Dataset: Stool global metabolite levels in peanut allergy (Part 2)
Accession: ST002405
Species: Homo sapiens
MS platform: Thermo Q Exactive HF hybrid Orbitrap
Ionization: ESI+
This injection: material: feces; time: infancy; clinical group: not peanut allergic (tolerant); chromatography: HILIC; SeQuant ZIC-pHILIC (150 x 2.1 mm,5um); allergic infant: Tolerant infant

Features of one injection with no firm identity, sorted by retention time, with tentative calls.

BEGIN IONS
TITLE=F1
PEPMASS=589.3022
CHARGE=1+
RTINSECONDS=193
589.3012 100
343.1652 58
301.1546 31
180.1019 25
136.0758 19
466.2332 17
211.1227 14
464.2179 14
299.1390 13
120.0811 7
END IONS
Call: Tentative composition C33H41N4O6+. The call may need more than this one scan.
Assigned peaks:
  589.3012 C33H41N4O6+ (precursor)
  466.2332 C26H32N3O5+
  464.2179 C26H30N3O5+
  343.1652 C19H23N2O4+
  301.1546 C17H21N2O3+
  299.1390 C17H19N2O3+
  211.1227 C14H15N2+
  180.1019 C10H14NO2+
  136.0758 C8H10NO+
  120.0811 C8H10N+
Structure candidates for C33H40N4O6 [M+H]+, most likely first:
  C=CC1=C(C)C(CC2=NC(=Cc3[nH]c(CC4NC(=O)C(C)=C4CC)c(C)c3CCC(=O)O)C(CCC(=O)O)=C2C)NC1=O 0.39
  something else 0.61

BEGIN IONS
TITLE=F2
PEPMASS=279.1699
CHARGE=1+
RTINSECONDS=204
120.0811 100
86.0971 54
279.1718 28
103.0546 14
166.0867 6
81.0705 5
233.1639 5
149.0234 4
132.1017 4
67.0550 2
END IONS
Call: [M+H]+ of C15H22N2O3; a weak lead is H-Phe-Leu-OH, CC(C)CC(NC(=O)C(N)Cc1ccccc1)C(=O)O or something close to it. Likely class: Carboxylic acids and derivatives.
Assigned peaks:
  279.1718 C15H23N2O3+ (precursor)
  166.0867 C9H12NO2+
  149.0234 C8H5O3+
  120.0811 C8H10N+
  103.0546 C8H7+
  86.0971 C5H12N+
  81.0705 C6H9+

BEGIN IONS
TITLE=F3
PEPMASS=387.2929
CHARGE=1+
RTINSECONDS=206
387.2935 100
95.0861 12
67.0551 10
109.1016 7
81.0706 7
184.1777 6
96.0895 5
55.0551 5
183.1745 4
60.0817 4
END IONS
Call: By mass alone: 109.1016 C8H13+, 95.0861 C7H11+, 81.0706 C6H9+, 67.0551 C5H7+, 60.0817 C3H10N+, 55.0551 C4H7+. No formula scored well. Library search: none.

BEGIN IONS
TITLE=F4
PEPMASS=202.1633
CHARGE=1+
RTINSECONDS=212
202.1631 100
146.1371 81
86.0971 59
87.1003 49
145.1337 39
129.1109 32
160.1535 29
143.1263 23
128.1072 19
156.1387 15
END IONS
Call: The ion is C10H21N2O2+. The selected precursor is its M+1 isotope peak.

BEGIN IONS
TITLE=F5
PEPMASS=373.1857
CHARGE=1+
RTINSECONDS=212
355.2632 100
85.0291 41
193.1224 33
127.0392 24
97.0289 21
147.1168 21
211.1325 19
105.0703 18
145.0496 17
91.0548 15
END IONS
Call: The ion is C18H29O8+. This scan alone may not settle the call.
Assigned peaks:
  211.1325 C12H19O3+
  193.1224 C12H17O2+
  147.1168 C11H15+
  145.0496 C6H9O4+
  127.0392 C6H7O3+
  105.0703 C8H9+
  97.0289 C5H5O2+
  91.0548 C7H7+
  85.0291 C4H5O2+

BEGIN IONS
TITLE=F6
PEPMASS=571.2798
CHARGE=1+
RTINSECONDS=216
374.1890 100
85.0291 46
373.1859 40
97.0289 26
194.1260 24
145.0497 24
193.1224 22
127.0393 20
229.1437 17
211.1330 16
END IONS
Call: C24H44NO14+; most likely C24H40O14 as [M+NH4]+. No structure assigned. The selected precursor is its M+1 isotope peak.

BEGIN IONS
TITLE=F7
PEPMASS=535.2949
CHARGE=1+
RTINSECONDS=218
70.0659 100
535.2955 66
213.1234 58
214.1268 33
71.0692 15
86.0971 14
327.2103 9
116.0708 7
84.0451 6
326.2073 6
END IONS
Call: C26H40N5O7+; most likely C26H39N5O7 as [M+H]+. No structure assigned. The selected precursor is its M+1 isotope peak.

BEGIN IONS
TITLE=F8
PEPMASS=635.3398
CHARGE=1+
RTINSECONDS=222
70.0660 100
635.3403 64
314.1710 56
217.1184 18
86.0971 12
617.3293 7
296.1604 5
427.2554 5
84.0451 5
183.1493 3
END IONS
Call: C30H47N6O9+; most likely C30H46N6O9 as [M+H]+. No structure assigned.
Assigned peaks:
  635.3403 C30H47N6O9+ (precursor)
  617.3293 C30H45N6O8+ loss of H2O
  427.2554 C20H35N4O6+
  314.1710 C14H24N3O5+
  296.1604 C14H22N3O4+
  217.1184 C9H17N2O4+
  86.0971 C5H12N+
  84.0451 C4H6NO+
  70.0660 C4H8N+
Structure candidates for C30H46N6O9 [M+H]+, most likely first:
  CC(C)CC(NC(=O)C1CCCN1C(=O)C1CCC(=O)N1)C(=O)N1CCCC1C(=O)N1CCCC1C(=O)NC(C(=O)O)C(C)O (in silico) 0.12
  something else 0.88

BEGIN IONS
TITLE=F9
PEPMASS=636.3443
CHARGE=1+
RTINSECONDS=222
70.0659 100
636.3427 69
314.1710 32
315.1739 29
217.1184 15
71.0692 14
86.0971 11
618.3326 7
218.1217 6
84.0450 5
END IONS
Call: C30H47N6O9+; most likely C30H46N6O9 as [M+H]+. No structure assigned. The selected precursor is its M+1 isotope peak.

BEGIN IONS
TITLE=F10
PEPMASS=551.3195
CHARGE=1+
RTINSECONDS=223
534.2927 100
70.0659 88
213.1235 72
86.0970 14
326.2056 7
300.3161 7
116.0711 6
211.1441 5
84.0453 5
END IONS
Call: C26H43N6O7+; most likely C26H39N5O7 as [M+NH4]+. No structure assigned. This ion alone may not settle the call.
Assigned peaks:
  534.2927 C26H40N5O7+ loss of NH3
  213.1235 C10H17N2O3+
  211.1441 C11H19N2O2+
  116.0711 C5H10NO2+
  86.0970 C5H12N+
  84.0453 C4H6NO+
  70.0659 C4H8N+

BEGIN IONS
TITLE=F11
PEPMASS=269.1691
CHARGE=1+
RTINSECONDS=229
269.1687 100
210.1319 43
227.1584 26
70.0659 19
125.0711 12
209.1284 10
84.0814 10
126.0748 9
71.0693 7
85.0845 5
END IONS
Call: Tentative composition C13H22N3O3+. The selected precursor is its M+1 isotope peak.

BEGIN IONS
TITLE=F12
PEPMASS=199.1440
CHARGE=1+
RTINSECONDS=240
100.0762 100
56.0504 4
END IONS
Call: The ion is C10H19N2O2+.
Assigned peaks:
  100.0762 C5H10NO+ loss of C5H9NO

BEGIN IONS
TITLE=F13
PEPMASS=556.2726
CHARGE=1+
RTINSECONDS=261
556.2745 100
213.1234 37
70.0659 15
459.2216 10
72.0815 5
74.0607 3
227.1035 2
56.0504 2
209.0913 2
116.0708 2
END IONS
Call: C26H39N5NaO7+; most likely C26H39N5O7 as [M+Na]+. No structure assigned. This ion alone may not settle the call.
Assigned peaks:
  556.2745 C26H39N5NaO7+ (precursor)
  459.2216 C21H32N4NaO6+ loss of C5H7NO
  213.1234 C10H17N2O3+
  116.0708 C5H10NO2+
  74.0607 C3H8NO+
  72.0815 C4H10N+
  70.0659 C4H8N+
  56.0504 C3H6N+

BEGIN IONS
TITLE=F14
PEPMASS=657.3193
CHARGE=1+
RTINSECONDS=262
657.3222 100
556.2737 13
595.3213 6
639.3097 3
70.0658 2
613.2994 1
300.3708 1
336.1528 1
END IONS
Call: C30H46N6NaO9+; most likely C30H46N6O9 as [M+Na]+. No structure assigned. Likely class: Polypeptides.
Assigned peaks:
  657.3222 C30H46N6NaO9+ (precursor)
  639.3097 C30H44N6NaO8+ loss of H2O
  595.3213 C29H44N6NaO6+ loss of CH2O3
  556.2737 C26H39N5NaO7+
  70.0658 C4H8N+

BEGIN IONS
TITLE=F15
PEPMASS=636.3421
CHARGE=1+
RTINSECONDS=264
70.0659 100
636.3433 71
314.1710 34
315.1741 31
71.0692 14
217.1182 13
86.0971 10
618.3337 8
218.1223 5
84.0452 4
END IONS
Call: Tentative composition C30H47N6O9+. The selected precursor is its M+1 isotope peak.

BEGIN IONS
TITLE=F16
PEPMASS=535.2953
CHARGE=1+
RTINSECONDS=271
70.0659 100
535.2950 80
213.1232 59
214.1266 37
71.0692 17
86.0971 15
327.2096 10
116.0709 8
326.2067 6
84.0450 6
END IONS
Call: C26H40N5O7+; most likely C26H39N5O7 as [M+H]+. No structure assigned. The selected precursor is its M+1 isotope peak.

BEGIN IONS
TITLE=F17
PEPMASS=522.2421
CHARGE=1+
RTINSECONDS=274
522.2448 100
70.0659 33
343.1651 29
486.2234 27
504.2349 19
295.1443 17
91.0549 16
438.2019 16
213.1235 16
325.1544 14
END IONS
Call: C25H36N3O9+; most likely C25H35N3O9 as [M+H]+. No structure assigned. Likely class: Carboxylic acids and derivatives.
Assigned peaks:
  522.2448 C25H36N3O9+ (precursor)
  504.2349 C25H34N3O8+ loss of H2O
  486.2234 C25H32N3O7+ loss of 2 H2O
  438.2019 C24H28N3O5+ loss of CH8O4
  343.1651 C19H23N2O4+
  325.1544 C19H21N2O3+
  295.1443 C18H19N2O2+
  213.1235 C10H17N2O3+
  91.0549 C7H7+
  70.0659 C4H8N+
Structure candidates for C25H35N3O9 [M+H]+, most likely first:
  O=C(CNC(Cc1ccccc1)C(=O)N1CCCC1C(=O)N1CCCC1C(=O)O)C(O)C(O)C(O)CO (in silico) 0.14
  O=C(O)C1CCCN1C(=O)C1CCCN1C(=O)C(Cc1ccccc1)NCC1(O)OC(CO)C(O)C1O (in silico) 0.04
  something else 0.82

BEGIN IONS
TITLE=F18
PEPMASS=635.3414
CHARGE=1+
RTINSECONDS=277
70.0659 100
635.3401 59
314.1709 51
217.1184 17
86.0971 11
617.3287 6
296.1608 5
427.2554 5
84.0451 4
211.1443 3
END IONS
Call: C30H47N6O9+; most likely C30H46N6O9 as [M+H]+. No structure assigned.
Assigned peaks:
  635.3401 C30H47N6O9+ (precursor)
  617.3287 C30H45N6O8+ loss of H2O
  427.2554 C20H35N4O6+
  314.1709 C14H24N3O5+
  296.1608 C14H22N3O4+
  217.1184 C9H17N2O4+
  86.0971 C5H12N+
  84.0451 C4H6NO+
  70.0659 C4H8N+
Structure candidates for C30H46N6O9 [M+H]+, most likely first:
  CC(C)CC(NC(=O)C1CCCN1C(=O)C1CCC(=O)N1)C(=O)N1CCCC1C(=O)N1CCCC1C(=O)NC(C(=O)O)C(C)O (in silico) 0.12
  something else 0.88

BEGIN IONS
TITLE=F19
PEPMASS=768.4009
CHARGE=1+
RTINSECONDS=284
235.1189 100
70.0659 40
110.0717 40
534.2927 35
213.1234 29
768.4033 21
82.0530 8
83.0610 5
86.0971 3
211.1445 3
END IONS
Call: By mass alone: 83.0610 C4H7N2+, 70.0659 C4H8N+. Commonly read as 70.0659 (proline immonium), though other structures fit. No formula scored well. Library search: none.

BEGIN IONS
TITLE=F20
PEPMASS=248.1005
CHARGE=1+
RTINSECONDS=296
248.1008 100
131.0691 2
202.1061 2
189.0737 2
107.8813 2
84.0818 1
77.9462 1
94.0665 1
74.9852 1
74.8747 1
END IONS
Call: The ion is C10H15N3NaO3+. This ion alone may not settle the call.

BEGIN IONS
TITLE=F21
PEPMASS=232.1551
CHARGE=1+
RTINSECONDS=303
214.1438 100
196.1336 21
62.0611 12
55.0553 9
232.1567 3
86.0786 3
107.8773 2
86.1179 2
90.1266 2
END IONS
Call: Tentative composition C11H22NO4+. The call may need more than this one scan.
Assigned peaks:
  232.1567 C11H22NO4+ (precursor)
  214.1438 C11H20NO3+ loss of H2O
  196.1336 C11H18NO2+ loss of 2 H2O
  62.0611 C2H8NO+
  55.0553 C4H7+

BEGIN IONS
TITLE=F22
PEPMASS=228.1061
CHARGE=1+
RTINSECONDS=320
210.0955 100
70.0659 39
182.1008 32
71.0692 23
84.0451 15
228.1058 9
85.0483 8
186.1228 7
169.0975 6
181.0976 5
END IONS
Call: Losses from the precursor: H2O to 210.0955, CH2O2 to 182.1008. Tentative formulas, best first: C11H18NO2S+ (score 0.76, explains 54%). Top candidate: [M+H]+ of C11H17NO2S. Under C11H18NO2S+: fragments: 210.0955 C11H16NOS+, 182.1008 C10H16NS+, 84.0451 C4H6NO+, 70.0659 C4H8N+. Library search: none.

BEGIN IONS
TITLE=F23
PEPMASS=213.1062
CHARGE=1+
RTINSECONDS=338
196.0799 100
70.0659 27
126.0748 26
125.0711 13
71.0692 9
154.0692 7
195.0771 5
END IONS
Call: Losses from the precursor: NH3 to 196.0799. Tentative formulas, best first: C10H17N2OS+ (score 0.86, explains 56%). Top candidate: [M+H]+ of C10H16N2OS. Under C10H17N2OS+: peaks explained: 196.0799 C10H14NOS+, 154.0692 C8H12NS+, 125.0711 C6H9N2O+, 70.0659 C4H8N+. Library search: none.

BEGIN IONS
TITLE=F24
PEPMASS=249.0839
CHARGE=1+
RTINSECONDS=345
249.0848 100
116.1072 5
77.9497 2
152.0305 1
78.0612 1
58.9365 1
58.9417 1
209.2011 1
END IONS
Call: Tentative composition C10H14N2NaO4+. This ion alone may not settle the call.

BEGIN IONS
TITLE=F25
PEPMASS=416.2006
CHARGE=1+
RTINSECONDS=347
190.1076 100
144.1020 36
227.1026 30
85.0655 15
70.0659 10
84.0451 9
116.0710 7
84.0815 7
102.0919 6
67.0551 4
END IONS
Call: By mass alone: 116.0710 C5H10NO2+, 102.0919 C5H12NO+, 85.0655 C5H9O+, 84.0815 C5H10N+, 84.0451 C4H6NO+, 70.0659 C4H8N+. No formula scored well. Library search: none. The spectrum may be mixed.

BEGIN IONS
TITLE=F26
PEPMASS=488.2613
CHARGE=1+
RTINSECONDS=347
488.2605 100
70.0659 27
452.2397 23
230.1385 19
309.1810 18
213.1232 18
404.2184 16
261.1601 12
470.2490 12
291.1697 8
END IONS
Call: Tentative composition C22H38N3O9+.
Assigned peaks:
  488.2605 C22H38N3O9+ (precursor)
  470.2490 C22H36N3O8+ loss of H2O
  452.2397 C22H34N3O7+ loss of 2 H2O
  404.2184 C21H30N3O5+ loss of CH8O4
  309.1810 C16H25N2O4+
  291.1697 C16H23N2O3+
  261.1601 C15H21N2O2+
  230.1385 C11H20NO4+
  213.1232 C10H17N2O3+
  70.0659 C4H8N+
Structure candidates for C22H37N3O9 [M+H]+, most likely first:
  CCC(C)C(NCC(=O)C(O)C(O)C(O)CO)C(=O)N1CCCC1C(=O)N1CCCC1C(=O)O (in silico) 0.11
  something else 0.89

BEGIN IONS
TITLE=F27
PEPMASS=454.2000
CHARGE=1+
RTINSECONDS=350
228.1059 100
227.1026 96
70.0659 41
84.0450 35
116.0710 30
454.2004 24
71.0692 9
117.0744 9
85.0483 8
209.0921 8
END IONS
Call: The ion is C20H29N4O8+. The selected precursor is its M+1 isotope peak.

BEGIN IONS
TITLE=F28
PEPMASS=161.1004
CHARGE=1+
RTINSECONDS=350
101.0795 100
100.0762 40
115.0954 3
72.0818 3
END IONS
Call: The ion is C7H14NO3+. The selected precursor is its M+1 isotope peak.

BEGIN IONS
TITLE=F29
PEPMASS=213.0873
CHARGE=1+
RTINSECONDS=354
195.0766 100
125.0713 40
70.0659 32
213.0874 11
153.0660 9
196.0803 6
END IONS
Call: [M+H]+ of C9H12N2O4; a weak lead is O=C(O)CC1NC(=O)C2CCCN2C1=O or something close to it. Likely class: Carboxylic acids and derivatives.
Assigned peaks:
  213.0874 C9H13N2O4+ (precursor)
  195.0766 C9H11N2O3+ loss of H2O
  153.0660 C7H9N2O2+ loss of C2H4O2
  125.0713 C6H9N2O+ loss of C3H4O3
  70.0659 C4H8N+
Structure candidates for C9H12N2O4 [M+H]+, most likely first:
  O=C(O)CC1NC(=O)C2CCCN2C1=O 0.57
  something else 0.43

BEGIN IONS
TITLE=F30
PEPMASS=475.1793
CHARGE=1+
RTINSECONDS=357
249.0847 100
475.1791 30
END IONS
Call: The ion is C20H28N4NaO8+. This ion alone may not settle the call.

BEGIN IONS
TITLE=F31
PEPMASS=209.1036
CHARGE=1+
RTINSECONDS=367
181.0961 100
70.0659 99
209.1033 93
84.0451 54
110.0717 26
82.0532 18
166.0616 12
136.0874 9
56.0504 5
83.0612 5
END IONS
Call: Tentative composition C9H13N4O2+. The call may need more than this one scan.
Assigned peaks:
  209.1033 C9H13N4O2+ (precursor)
  166.0616 C7H8N3O2+ loss of C2H5N
  136.0874 C7H10N3+ loss of C2H3NO2
  110.0717 C5H8N3+ loss of C4H5NO2
  84.0451 C4H6NO+
  83.0612 C4H7N2+
  70.0659 C4H8N+
  56.0504 C3H6N+

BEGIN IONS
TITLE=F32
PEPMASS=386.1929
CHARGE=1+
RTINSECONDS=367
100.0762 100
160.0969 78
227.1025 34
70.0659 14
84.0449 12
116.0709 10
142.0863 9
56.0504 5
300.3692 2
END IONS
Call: Tentative formulas, best first: C17H28N3O7+ (score 0.83, explains 81%). Top candidate: [M+H]+ of C17H27N3O7. Under C17H28N3O7+: peaks explained: 227.1025 C10H15N2O4+, 160.0969 C7H14NO3+, 142.0863 C7H12NO2+, 116.0709 C5H10NO2+, 100.0762 C5H10NO+, 84.0449 C4H6NO+, 70.0659 C4H8N+, 56.0504 C3H6N+. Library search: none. The spectrum may be mixed.

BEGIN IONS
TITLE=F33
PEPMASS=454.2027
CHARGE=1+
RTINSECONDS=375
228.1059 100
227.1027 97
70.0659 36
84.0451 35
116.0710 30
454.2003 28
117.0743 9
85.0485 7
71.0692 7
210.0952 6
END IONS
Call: Tentative composition C20H29N4O8+. The selected precursor is its M+1 isotope peak.

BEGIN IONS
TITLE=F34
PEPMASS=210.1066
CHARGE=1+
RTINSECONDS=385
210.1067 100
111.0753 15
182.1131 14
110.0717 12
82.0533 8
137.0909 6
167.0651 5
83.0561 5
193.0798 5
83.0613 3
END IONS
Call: Losses from the precursor: NH3 to 193.0798. By mass alone: 83.0613 C4H7N2+. No formula scored well. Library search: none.
